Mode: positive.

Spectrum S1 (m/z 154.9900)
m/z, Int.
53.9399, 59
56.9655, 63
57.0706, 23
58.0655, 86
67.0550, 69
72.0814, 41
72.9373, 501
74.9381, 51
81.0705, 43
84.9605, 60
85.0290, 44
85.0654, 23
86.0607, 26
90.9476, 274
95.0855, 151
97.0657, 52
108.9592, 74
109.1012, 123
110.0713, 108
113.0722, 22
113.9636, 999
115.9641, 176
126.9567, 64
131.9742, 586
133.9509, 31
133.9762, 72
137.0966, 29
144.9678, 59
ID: Likely inorganic or metal-containing ion. RT 3.3 min.

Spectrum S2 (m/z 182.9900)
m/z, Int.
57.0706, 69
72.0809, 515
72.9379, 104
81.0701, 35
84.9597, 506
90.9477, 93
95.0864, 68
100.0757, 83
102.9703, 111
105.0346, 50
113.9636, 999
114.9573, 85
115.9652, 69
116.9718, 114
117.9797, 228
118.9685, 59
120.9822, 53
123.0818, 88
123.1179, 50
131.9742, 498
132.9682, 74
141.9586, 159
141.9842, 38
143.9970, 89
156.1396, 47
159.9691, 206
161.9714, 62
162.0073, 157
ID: Likely inorganic or metal-containing ion. RT 3.3 min.

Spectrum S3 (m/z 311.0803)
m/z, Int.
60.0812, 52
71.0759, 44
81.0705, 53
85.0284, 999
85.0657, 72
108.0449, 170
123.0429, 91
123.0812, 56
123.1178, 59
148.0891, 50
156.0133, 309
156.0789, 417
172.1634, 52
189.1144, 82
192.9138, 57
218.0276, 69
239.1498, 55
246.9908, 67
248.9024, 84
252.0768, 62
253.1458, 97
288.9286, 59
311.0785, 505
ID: Fragments with one fitting formula: 123.0812 C8H11O+, 108.0449 C6H6NO+, 85.0657 C5H9O+, 85.0284 C4H5O2+, 81.0705 C6H9+, 60.0812 C3H10N+. Often a marker: 85.0284 (the acylcarnitine marker); isomers are possible. No confident formula. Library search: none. RT 3.3 min.

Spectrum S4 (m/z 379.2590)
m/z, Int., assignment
81.0699, 55, C6H9+
84.0451, 34, 
123.1177, 15, 
130.0499, 273, C5H8NO3+
131.0544, 23, 
147.0764, 507, C5H11N2O3+
148.0818, 32, 
157.1021, 12, 
159.1185, 14, 
233.1572, 37, 
233.1681, 49, 
233.1897, 999, C16H25O+ (loss of C5H10N2O3)
234.1927, 185, 
281.2310, 51, 
ID: Best ion formula, uncertain: C21H35N2O4+. Another ion of the same compound would help confirm this. RT 3.4 min.

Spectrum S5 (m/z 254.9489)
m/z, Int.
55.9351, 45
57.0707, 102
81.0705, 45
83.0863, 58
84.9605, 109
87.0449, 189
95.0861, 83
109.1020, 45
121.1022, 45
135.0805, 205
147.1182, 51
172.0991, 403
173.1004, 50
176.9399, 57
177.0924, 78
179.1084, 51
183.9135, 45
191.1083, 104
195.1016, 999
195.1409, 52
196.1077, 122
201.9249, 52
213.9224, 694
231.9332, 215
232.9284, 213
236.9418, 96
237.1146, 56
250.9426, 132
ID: Likely iron adduct ion: FeC4H9NO6S+. RT 3.4 min.

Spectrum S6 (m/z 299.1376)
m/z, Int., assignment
56.0502, 28, C3H6N+
57.0705, 67, C4H9+
58.0658, 56, C3H8N+
69.0705, 36, C5H9+
71.0866, 37, 
74.0476, 27, 
81.0662, 33, 
81.0706, 140, C6H9+
83.0861, 61, C6H11+
95.0863, 164, C7H11+
97.1020, 40, C7H13+
107.0862, 48, C8H11+ (loss of C9H8N2O3)
109.1017, 72, C8H13+ (loss of C9H6N2O3)
123.1178, 67, C9H15+ (loss of C8H4N2O3)
133.1016, 42, C10H13+ (loss of C7H6N2O3)
141.0716, 33, 
145.1030, 44, 
202.1085, 39, 
204.9360, 41, 
218.9725, 32, 
240.1268, 37, C15H16N2O+•
257.1297, 39, C15H17N2O2+ (loss of C2H2O)
271.1464, 108, 
299.1378, 999, C17H19N2O3+ (precursor)
ID: Best ion formula, uncertain: C17H19N2O3+. This scan alone may not settle the call. RT 3.4 min.

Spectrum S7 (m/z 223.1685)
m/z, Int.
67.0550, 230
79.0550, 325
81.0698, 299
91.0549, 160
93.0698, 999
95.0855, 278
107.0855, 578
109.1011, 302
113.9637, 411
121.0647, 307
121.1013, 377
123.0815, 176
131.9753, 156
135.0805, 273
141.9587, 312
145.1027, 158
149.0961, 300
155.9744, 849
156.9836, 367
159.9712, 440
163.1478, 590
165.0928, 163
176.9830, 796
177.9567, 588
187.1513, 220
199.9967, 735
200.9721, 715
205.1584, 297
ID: Ion formula C14H23O2+; adduct and structure open. RT 3.4 min.

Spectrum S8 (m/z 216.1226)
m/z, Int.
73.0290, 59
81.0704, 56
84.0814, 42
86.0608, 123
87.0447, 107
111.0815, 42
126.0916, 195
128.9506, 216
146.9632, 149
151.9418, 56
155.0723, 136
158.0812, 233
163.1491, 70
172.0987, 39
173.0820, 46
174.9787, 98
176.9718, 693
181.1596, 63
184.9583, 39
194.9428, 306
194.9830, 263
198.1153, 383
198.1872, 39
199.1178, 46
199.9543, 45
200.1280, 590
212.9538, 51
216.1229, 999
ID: Best ion formula, uncertain: C10H18NO4+. RT 3.4 min.

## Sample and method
Organism: Homo sapiens
Mass spectrometer: Q Exactive
Preparation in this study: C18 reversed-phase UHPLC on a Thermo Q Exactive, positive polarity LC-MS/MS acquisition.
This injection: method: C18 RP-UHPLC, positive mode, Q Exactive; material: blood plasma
Data set: ONR HumanStudy
